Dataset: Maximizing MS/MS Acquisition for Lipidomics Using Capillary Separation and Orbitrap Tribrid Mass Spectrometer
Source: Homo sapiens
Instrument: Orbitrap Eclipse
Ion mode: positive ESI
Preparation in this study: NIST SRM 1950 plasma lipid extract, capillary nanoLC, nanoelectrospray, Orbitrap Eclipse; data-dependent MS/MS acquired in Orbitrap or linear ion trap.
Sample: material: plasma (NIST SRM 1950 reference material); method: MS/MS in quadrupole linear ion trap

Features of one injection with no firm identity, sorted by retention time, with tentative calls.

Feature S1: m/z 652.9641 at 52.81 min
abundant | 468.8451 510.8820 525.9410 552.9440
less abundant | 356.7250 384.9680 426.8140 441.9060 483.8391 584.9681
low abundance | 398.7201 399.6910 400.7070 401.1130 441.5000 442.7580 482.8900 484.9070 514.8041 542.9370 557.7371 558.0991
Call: Likely inorganic or metal-containing ion.

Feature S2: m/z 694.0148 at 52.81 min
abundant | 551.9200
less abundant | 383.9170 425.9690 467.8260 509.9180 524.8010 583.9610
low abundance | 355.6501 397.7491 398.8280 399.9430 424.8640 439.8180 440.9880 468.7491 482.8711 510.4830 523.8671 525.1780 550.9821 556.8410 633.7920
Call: Likely inorganic or metal-containing ion.

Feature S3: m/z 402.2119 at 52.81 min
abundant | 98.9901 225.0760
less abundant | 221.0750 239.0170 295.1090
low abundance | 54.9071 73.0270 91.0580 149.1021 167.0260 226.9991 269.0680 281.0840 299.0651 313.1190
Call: Likely siloxane background ion. This scan alone may not settle the call.

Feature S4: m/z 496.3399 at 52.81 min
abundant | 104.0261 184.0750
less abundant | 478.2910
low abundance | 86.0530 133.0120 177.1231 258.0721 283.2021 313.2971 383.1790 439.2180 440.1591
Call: Ion formula probably C24H51NO7P+. Class: Glycerophospholipids.
Fragment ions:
m/z 283.2021 C13H32O4P+
m/z 184.0750 C12H10NO+

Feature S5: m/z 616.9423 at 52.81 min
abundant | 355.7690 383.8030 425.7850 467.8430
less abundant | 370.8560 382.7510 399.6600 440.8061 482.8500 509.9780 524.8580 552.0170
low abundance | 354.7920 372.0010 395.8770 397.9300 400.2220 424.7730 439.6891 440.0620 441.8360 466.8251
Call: Likely inorganic or metal-containing ion.

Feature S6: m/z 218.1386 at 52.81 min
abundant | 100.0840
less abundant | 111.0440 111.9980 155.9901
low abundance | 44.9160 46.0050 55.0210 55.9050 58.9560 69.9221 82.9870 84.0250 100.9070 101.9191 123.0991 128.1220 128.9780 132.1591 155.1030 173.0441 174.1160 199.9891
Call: Ion formula probably C10H20NO4+. Some main peaks are unassigned, so the spectrum may be mixed.

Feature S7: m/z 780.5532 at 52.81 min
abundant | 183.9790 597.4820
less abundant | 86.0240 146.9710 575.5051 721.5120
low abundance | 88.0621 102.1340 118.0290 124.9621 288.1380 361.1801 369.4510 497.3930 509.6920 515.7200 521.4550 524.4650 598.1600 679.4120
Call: Tentatively the lipid PC 36:5 (C44H79NO8P, [M]+).
Fragment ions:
m/z 721.5120 C42H74O7P+ (loss of C2H5NO)
m/z 597.4820 C32H70O7P+
m/z 575.5051 C40H65NO+•
m/z 146.9710 C3H2NO4P+•
m/z 86.0240 C3H4NO2+

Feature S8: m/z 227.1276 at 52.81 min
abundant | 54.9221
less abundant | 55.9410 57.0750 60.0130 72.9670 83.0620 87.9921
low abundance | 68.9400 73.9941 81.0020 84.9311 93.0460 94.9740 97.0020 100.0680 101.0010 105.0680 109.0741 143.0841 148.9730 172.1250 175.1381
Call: Composition C12H19O4+; not identified further. This scan alone may not settle the call. Some main peaks are unassigned, so the spectrum may be mixed.

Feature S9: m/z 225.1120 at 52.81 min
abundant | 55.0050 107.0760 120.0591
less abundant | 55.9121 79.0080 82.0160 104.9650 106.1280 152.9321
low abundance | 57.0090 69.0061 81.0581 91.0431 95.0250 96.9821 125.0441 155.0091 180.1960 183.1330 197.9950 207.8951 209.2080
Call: Composition C12H17O4+; not identified further. This scan alone may not settle the call. Some main peaks are unassigned, so the spectrum may be mixed.

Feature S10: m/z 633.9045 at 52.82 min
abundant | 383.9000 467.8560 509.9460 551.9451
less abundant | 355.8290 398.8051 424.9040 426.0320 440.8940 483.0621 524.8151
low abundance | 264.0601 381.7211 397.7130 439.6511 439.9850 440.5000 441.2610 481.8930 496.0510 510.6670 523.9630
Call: Likely inorganic or metal-containing ion.

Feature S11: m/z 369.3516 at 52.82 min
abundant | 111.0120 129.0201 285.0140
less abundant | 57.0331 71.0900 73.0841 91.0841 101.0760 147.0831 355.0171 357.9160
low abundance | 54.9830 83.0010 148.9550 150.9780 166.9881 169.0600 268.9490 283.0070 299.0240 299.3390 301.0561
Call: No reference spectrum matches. No formula scored well.

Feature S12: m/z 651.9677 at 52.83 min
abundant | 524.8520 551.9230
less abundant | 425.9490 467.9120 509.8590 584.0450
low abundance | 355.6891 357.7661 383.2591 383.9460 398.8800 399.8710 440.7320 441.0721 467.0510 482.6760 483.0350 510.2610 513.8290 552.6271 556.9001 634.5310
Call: Likely inorganic or metal-containing ion.

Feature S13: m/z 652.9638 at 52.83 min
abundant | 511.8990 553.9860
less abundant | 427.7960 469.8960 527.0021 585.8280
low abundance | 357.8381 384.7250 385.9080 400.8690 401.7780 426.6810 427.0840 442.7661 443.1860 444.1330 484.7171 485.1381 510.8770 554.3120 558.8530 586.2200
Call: Likely inorganic or metal-containing ion.

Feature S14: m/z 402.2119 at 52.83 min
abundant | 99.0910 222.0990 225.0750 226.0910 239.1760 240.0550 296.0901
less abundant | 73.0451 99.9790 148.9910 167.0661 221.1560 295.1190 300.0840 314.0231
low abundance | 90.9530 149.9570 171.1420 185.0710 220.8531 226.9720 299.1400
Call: Likely siloxane background ion. This scan alone may not settle the call.

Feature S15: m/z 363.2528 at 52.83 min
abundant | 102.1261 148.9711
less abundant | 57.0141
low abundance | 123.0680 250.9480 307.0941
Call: Ion formula probably C22H35O4+. This scan alone may not settle the call. Some main peaks are unassigned, so the spectrum may be mixed.

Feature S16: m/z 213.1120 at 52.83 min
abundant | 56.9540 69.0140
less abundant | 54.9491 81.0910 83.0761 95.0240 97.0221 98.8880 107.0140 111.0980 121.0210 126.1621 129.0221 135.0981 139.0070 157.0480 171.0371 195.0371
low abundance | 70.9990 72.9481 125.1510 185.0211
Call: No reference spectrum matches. No formula scored well. Neutral losses: C4H8 to 157.0480.

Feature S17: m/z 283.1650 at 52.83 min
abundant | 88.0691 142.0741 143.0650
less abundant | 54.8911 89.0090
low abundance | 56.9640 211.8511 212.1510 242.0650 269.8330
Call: Ion formula probably C14H23N2O4+. This scan alone may not settle the call. Some main peaks are unassigned, so the spectrum may be mixed.

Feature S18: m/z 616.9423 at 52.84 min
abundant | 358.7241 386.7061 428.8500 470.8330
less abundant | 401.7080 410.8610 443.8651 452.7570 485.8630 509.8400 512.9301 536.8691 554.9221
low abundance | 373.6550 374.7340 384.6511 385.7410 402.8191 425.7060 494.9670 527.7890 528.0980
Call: Likely inorganic or metal-containing ion.

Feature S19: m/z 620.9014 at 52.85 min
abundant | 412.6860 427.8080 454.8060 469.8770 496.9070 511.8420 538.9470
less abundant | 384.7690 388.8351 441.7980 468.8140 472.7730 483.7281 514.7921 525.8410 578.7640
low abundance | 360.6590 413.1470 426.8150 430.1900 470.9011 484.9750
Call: Likely inorganic or metal-containing ion.

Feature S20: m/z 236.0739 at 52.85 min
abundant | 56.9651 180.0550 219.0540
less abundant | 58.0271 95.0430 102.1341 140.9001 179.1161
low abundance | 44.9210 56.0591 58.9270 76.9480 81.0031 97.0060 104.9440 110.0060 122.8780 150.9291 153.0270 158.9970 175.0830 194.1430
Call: Ion formula probably C12H14NO2S+. This scan alone may not settle the call. Some main peaks are unassigned, so the spectrum may be mixed.

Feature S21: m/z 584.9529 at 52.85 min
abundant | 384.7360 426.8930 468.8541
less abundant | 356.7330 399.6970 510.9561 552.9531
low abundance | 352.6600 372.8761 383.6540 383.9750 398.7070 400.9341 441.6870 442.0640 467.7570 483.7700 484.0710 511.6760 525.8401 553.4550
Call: Likely inorganic or metal-containing ion.

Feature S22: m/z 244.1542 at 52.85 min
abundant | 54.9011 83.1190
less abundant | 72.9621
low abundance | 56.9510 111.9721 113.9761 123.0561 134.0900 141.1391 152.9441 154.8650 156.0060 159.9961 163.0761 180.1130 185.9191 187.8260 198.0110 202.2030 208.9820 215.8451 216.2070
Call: Ion formula probably C12H22NO4+. Some main peaks are unassigned, so the spectrum may be mixed.
